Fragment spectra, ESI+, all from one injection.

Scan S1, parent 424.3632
- 89.0594 (999)
- 133.0855 (920)
- 239.1487 (731) "C10H23O6+"
- 177.1118 (117)
- 85.1008 (92) "C6H13+"
- 71.0853 (91) "C5H11+"
- 195.1222 (87) "C8H19O5+"
- 151.0960 (82) "C6H15O4+"
- 57.0697 (72) "C4H9+"
- 99.0436 (69) "C5H7O2+"
Identity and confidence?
[M+NH4]+ of C22H46O6; probably Laureth-5, CCCCCCCCCCCCOCCOCCOCCOCCOCCO or a near isomer. Likely class: Organooxygen compounds. Observed at 941 s.
Structure candidates for C22H46O6 [M+NH4]+, most likely first: 0.48 Laureth-5, CCCCCCCCCCCCOCCOCCOCCOCCOCCO; 0.17 CCCCCCCCCCC(C)OCCOCCOCCOCCOCCO; 0.09 CCCCCCCCCC(CC)OCCOCCOCCOCCOCCO; 0.04 CCCCCCCC(CCCC)OCCOCCOCCOCCOCCO; 0.22 other

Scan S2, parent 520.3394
- 184.0730 (999) "C5H15NO4P+"
- 104.1068 (697) "C5H14NO+"
- 185.0762 (228)
- 105.1102 (150)
- 86.0963 (62) "C5H12N+"
- 503.3321 (61)
Identity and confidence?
Ion C26H51NO7P+, likely [M+H]+ of C26H50NO7P; structure open. Likely class: Glycerophospholipids. Observed at 941 s.

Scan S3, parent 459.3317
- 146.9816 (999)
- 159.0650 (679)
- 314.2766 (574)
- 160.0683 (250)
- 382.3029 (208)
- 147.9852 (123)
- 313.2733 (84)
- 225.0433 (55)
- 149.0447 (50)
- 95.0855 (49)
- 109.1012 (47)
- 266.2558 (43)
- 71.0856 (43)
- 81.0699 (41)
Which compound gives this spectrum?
Best ion formula, uncertain: C25H47O7+. This ion alone may not settle the call. Much of the strong signal is not assigned to this ion. Observed at 942 s.

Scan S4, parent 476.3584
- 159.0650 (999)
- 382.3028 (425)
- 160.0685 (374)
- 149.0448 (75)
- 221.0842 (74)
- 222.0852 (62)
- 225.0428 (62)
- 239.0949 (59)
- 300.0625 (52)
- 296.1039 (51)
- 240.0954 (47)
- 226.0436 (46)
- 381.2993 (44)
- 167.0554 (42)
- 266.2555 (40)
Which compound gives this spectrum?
Reads as siloxane background ion. This scan alone may not settle the call. Observed at 943 s.

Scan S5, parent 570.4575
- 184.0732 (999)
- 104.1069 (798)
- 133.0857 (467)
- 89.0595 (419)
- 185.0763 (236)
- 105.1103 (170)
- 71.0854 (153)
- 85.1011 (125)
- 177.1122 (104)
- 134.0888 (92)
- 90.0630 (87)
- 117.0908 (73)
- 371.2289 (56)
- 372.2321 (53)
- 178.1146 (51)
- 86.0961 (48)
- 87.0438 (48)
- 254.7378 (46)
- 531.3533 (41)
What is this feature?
By mass alone: 133.0857 C6H13O3+, 117.0908 C6H13O2+, 104.1069 C5H14NO+, 89.0595 C4H9O2+, 85.1011 C6H13+, 71.0854 C5H11+. Observed at 943 s.

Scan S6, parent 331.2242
- 331.2235 (999) "C19H32NaO3+ precursor"
- 99.0436 (638) "C5H7O2+"
- 98.9838 (390)
- 275.0822 (132)
- 229.0010 (124)
- 81.0695 (88) "C6H9+"
- 271.0281 (82)
- 73.0284 (82) "C3H5O2+"
- 149.0229 (74)
- 57.0698 (72) "C4H9+"
- 108.0438 (56)
- 117.0550 (56) "C5H9O3+"
- 69.0693 (56) "C5H9+"
- 172.8807 (54)
What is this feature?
Best ion formula, uncertain: C19H32NaO3+. This ion alone may not settle the call. Observed at 944 s.

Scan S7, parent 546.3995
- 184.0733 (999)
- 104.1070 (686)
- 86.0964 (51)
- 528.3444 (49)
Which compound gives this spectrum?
By mass alone: 104.1070 C5H14NO+, 86.0964 C5H12N+. Observed at 945 s.

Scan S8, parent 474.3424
- 159.0650 (999) "C7H11O4+"
- 398.3003 (565)
- 160.0685 (359)
- 363.1743 (209)
- 300.2623 (185)
- 307.1107 (120)
- 97.1007 (86) "C7H13+"
- 83.0853 (80) "C6H11+"
- 397.2960 (66)
- 299.2595 (57)
- 69.0698 (56) "C5H9+"
- 246.2294 (54)
- 254.2565 (52)
- 282.2496 (51)
- 95.0854 (45) "C7H11+"
- 81.0697 (42) "C6H9+"
- 111.1166 (41) "C8H15+"
Best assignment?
Best ion formula, uncertain: C25H48NO7+. Observed at 945 s.

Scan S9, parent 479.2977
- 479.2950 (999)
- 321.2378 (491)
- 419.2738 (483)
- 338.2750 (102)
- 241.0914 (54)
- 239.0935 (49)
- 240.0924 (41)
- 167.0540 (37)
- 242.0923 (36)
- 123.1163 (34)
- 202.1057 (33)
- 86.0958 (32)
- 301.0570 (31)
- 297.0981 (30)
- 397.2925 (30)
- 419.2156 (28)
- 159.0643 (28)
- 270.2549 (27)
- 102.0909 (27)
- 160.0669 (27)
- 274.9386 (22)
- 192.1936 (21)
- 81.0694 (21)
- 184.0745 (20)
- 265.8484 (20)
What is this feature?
Ion formula C25H44NaO7+; adduct and structure open. This ion alone may not settle the call. Observed at 946 s.

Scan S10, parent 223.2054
- 149.0228 (999)
- 73.0465 (595)
- 125.0957 (456) "C8H13O+ (loss of C7H14)"
- 91.0570 (400)
- 69.0333 (322) "C4H5O+"
- 69.0696 (312) "C5H9+"
- 223.2057 (303) "C15H27O+ precursor"
- 97.0643 (269) "C6H9O+"
- 107.0851 (221) "C8H11+"
- 55.0540 (192) "C4H7+"
- 75.0433 (187)
- 95.0850 (179) "C7H11+"
- 81.0694 (170) "C6H9+"
- 111.0801 (169) "C7H11O+"
- 83.0855 (168) "C6H11+"
- 55.0177 (156) "C3H3O+"
- 93.0540 (155)
- 57.0699 (144) "C4H9+"
- 109.1011 (144) "C8H13+"
- 153.1268 (122) "C10H17O+ (loss of C5H10)"
- 79.0539 (113) "C6H7+"
- 93.0694 (107) "C7H9+"
- 71.0854 (101) "C5H11+"
- 83.0492 (93) "C5H7O+"
- 207.0316 (88)
- 67.0542 (79) "C5H7+"
- 45.0333 (77) "C2H5O+"
- 209.0109 (77)
Best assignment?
Ion C15H27O+, likely [M+H]+ of C15H26O; structure open. Observed at 946 s.

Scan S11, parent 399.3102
- 340.2927 (999)
- 117.0543 (590) "C5H9O3+"
- 95.0853 (580) "C7H11+"
- 266.2556 (515)
- 83.0852 (473) "C6H11+"
- 81.0696 (384) "C6H9+"
- 97.1009 (360) "C7H13+"
- 69.0698 (359) "C5H9+"
- 248.2452 (340)
- 109.1008 (309) "C8H13+"
- 121.1008 (279) "C9H13+"
- 85.0281 (278) "C4H5O2+"
- 135.1163 (270) "C10H15+"
- 96.0886 (222)
- 57.0697 (216) "C4H9+"
- 136.1198 (200)
- 265.2522 (197) "C18H33O+"
- 122.1045 (194)
- 67.0540 (186) "C5H7+"
- 98.1043 (183)
- 150.1355 (176)
- 149.1321 (174) "C11H17+"
- 84.0887 (163)
- 118.0579 (151)
- 110.1042 (150)
- 111.1165 (149) "C8H15+"
- 71.0854 (146) "C5H11+"
- 123.1163 (145) "C9H15+"
Which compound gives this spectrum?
Ion formula C23H43O5+; adduct and structure open. Likely class: Glycerolipids. Observed at 947 s.

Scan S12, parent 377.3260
- 89.0595 (999)
- 57.0698 (811) "C4H9+"
- 71.0854 (691) "C5H11+"
- 85.1010 (516) "C6H13+"
- 133.0856 (443)
- 195.1223 (366) "C8H19O5+"
- 335.1830 (170)
- 109.1010 (102) "C8H13+"
- 95.0851 (87) "C7H11+"
- 149.0227 (78)
- 69.0699 (72) "C5H9+"
- 285.2215 (60)
- 293.9271 (60)
- 151.0964 (60) "C6H15O4+"
- 211.1485 (58)
- 87.0438 (55) "C4H7O2+"
- 208.0564 (52)
Identity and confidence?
[M+H]+ of C21H44O5; a weak lead is 2-[2-[2-(2-tridecoxyethoxy)ethoxy]ethoxy]ethanol, CCCCCCCCCCCCCOCCOCCOCCOCCO or something close to it. Likely class: Organooxygen compounds. Observed at 947 s.
Structure candidates for C21H44O5 [M+H]+, most likely first: 0.57 2-[2-[2-(2-tridecoxyethoxy)ethoxy]ethoxy]ethanol, CCCCCCCCCCCCCOCCOCCOCCOCCO; 0.43 other

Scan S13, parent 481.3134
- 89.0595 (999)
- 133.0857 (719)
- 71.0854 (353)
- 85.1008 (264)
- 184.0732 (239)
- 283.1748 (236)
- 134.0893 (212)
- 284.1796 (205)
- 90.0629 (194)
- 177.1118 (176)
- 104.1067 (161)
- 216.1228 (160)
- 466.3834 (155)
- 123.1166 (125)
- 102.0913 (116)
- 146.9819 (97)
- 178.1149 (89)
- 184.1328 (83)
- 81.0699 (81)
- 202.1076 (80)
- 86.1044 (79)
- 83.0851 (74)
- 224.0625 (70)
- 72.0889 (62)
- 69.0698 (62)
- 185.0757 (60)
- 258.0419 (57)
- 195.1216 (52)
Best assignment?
By mass alone: 133.0857 C6H13O3+, 123.1166 C9H15+, 104.1067 C5H14NO+, 102.0913 C5H12NO+, 89.0595 C4H9O2+, 85.1008 C6H13+, 83.0851 C6H11+, 81.0699 C6H9+, 71.0854 C5H11+, 69.0698 C5H9+. Observed at 947 s.

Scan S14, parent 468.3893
- 89.0597 (999)
- 133.0858 (843)
- 283.1746 (576) "C12H27O7+"
- 177.1119 (236)
- 195.1224 (76) "C8H19O5+"
- 239.1486 (59) "C10H23O6+"
- 184.0730 (55)
- 104.1069 (47)
What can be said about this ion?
Ion C24H54NO7+, likely [M+NH4]+ of C24H50O7; structure open. Likely class: Organooxygen compounds. Observed at 947 s.
Structure candidates for C24H50O7 [M+NH4]+, most likely first: 0.38 Hexaethylene glycol monododecyl ether, CCCCCCCCCCCCOCCOCCOCCOCCOCCOCCO; 0.05 CCCCCCCCCCC(C)OCCOCCOCCOCCOCCOCCO (in silico); 0.57 other

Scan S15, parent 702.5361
- 89.0592 (999) "C4H9O2+"
- 133.0853 (844) "C6H13O3+"
- 177.1114 (205) "C8H17O4+"
- 134.0886 (170)
- 90.0626 (123)
- 87.0436 (97) "C4H7O2+"
- 504.3098 (89)
- 184.0726 (84)
- 178.1147 (57)
- 503.3045 (51) "C22H47O12+"
Identity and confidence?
Best ion formula, uncertain: C35H76NO12+. Observed at 948 s.
Structure candidates for C35H72O12 [M+NH4]+, most likely first: 0.41 CCCCCCCCCCCCCOCCOCCOCCOCCOCCOCCOCCOCCOCCOCCOCCO; 0.59 other

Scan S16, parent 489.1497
- 489.1496 (999) "C32H22FO4+ precursor"
- 105.0331 (935) "C7H5O+"
- 123.0237 (536) "C7H4FO+"
- 411.1022 (259) "C26H16FO4+ (loss of C6H6)"
- 393.1122 (47) "C26H17O4+ (loss of C6H5F)"
- 453.7544 (47)
- 95.0490 (46)
- 204.8470 (41)
- 98.9313 (38)
Annotation?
Best ion formula, uncertain: C32H22FO4+. Observed at 948 s.

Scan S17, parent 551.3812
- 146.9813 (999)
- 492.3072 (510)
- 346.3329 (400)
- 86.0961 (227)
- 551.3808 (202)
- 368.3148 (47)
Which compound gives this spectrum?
Neutral losses: C3H9N to 492.3072. By mass alone: 86.0961 C5H12N+. Observed at 949 s.

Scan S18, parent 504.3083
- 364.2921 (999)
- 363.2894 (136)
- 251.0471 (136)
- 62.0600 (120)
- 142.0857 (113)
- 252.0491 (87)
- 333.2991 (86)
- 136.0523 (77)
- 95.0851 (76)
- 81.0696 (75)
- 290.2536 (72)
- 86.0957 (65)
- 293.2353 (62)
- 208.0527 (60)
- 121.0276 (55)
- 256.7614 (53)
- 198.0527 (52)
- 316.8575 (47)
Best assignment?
Best ion formula, uncertain: C25H47NO7P+. Observed at 949 s.

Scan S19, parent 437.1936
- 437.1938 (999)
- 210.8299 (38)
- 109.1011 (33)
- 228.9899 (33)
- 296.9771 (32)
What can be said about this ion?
Best ion formula, uncertain: C24H30NaO6+. This scan alone may not settle the call. Observed at 949 s.

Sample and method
Organism or sample type: Homo sapiens
Instrument: Orbitrap Eclipse
Material: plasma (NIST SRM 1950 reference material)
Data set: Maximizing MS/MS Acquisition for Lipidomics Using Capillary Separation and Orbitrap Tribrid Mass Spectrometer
Tags: lipidomics, nanoLC, tribrid instrument
